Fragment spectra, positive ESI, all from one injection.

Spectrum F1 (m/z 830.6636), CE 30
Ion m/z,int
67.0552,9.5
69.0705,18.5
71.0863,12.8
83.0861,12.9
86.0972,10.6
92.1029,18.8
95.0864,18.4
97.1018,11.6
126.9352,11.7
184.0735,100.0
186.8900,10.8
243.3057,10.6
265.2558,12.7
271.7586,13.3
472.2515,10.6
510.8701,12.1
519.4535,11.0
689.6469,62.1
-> Composition C47H93NO8P+; not identified further. Class: Glycerophospholipids. This scan alone may not settle the call. Estimated probability 0.95. Eluted at 202 s.
Annotated peaks: 67.0552 C5H7+; 69.0705 C5H9+; 71.0863 C5H11+; 83.0861 C6H11+; 86.0972 C5H12N+; 95.0864 C7H11+; 97.1018 C7H13+; 184.0735 C5H15NO4P+; 689.6469 C45H85O4+

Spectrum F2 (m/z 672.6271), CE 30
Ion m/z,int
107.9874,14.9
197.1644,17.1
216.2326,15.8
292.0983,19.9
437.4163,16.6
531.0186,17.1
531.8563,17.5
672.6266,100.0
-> Composition C42H83NNaO3+; not identified further. Another ion of the same compound would help confirm this. Eluted at 200 s.

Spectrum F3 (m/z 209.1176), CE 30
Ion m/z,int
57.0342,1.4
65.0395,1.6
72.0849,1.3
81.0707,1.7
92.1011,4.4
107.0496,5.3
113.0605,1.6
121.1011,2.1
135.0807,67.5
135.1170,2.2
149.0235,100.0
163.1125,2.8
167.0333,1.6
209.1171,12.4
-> Composition C12H17O3+; not identified further. May be an in-source fragment. Some main peaks are unassigned, so the spectrum may be mixed. Eluted at 206 s.

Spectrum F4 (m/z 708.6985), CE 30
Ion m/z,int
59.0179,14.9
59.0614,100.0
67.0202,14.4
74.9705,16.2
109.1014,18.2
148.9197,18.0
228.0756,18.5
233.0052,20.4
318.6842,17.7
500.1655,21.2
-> Low-mass fragments fit 109.1014 C8H13+, 59.0614 C2H7N2+. No formula scored well. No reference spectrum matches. Eluted at 204 s.

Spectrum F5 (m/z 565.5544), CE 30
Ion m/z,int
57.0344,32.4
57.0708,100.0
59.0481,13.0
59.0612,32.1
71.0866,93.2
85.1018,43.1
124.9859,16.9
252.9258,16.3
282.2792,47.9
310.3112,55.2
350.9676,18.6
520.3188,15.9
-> Low-mass fragments fit 85.1018 C6H13+, 71.0866 C5H11+, 59.0612 C2H7N2+, 57.0708 C4H9+, 57.0344 C3H5O+. No formula scored well. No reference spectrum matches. Eluted at 198 s.

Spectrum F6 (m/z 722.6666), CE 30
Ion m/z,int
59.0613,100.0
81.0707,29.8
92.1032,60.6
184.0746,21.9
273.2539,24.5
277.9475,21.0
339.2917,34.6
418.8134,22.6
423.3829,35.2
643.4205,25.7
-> Best ion formula, uncertain: C45H88NO5+. Some main peaks are unassigned, so the spectrum may be mixed. Eluted at 203 s.

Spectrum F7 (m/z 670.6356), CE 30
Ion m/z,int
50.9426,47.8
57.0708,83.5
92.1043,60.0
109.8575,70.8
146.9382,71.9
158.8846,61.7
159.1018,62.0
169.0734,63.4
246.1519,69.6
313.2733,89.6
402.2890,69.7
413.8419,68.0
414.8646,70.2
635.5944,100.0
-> Best ion formula, uncertain: C41H84NO5+. Some main peaks are unassigned, so the spectrum may be mixed. Eluted at 208 s.

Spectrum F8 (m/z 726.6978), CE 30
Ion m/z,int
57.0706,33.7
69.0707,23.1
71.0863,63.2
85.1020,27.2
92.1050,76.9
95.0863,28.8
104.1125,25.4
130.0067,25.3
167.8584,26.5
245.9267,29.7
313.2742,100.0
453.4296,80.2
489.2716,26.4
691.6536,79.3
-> Best ion formula, uncertain: C45H92NO5+. Eluted at 209 s.

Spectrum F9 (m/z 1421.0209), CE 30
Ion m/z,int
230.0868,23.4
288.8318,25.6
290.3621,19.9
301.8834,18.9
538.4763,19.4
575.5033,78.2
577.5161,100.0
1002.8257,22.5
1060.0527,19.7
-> Best ion formula, uncertain: C77H148NO17P2+. Some main peaks are unassigned, so the spectrum may be mixed. Eluted at 196 s.

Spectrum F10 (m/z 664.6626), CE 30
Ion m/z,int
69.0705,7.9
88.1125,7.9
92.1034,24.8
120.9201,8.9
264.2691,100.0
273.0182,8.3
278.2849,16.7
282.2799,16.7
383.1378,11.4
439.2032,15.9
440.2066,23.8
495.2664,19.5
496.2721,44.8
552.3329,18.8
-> Low-mass fragments fit 88.1125 C5H14N+, 69.0705 C5H9+. No formula scored well. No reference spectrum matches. The spectrum may be mixed. Eluted at 201 s.

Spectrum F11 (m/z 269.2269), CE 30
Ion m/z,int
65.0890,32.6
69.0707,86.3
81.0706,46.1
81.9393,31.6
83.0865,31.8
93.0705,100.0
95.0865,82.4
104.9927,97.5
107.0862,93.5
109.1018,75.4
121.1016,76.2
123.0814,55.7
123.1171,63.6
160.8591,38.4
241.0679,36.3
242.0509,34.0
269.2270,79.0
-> Best ion formula, uncertain: C20H29+. Estimated probability 0.78. The spectrum may be mixed. Eluted at 202 s.
Annotated peaks: 69.0707 C5H9+; 81.0706 C6H9+; 83.0865 C6H11+; 93.0705 C7H9+; 95.0865 C7H11+; 107.0862 C8H11+; 109.1018 C8H13+; 121.1016 C9H13+; 123.1171 C9H15+; 269.2270 C20H29+ (precursor)

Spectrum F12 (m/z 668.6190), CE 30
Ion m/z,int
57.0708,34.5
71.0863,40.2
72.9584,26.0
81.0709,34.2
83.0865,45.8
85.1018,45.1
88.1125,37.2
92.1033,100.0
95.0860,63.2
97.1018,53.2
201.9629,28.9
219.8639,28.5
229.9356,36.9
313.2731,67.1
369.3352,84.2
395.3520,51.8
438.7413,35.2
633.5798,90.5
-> Best ion formula, uncertain: C41H82NO5+. Eluted at 198 s.

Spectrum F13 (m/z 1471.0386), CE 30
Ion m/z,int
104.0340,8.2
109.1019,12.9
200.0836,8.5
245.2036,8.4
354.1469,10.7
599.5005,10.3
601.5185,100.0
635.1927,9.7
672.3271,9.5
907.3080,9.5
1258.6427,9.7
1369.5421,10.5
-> Best ion formula, uncertain: C81H150NO17P2+. Some main peaks are unassigned, so the spectrum may be mixed. Eluted at 194 s.

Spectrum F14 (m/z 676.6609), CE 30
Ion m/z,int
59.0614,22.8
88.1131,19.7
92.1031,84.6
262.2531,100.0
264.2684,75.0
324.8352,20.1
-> Best ion formula, uncertain: C44H86NO3+. Eluted at 200 s.

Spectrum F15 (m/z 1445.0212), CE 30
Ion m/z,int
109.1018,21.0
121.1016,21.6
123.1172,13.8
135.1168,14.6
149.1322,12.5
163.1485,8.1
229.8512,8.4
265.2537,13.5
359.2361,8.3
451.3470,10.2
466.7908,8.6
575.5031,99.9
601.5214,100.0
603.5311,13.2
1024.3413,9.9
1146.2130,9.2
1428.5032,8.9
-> Composition C79H148NO17P2+; not identified further. Some main peaks are unassigned, so the spectrum may be mixed. Eluted at 193 s.

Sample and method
Source: Homo sapiens
Acquired on: Thermo Q Exactive Orbitrap
Strain: A375
Material: melanoma cells
Extract: methanol
Method: positive ion mode, C18 reversed phase
This injection: chromatography: Reversed phase; Phenomenex Kinetex C18 (30 x 2.1mm,1.7 um)
Dataset: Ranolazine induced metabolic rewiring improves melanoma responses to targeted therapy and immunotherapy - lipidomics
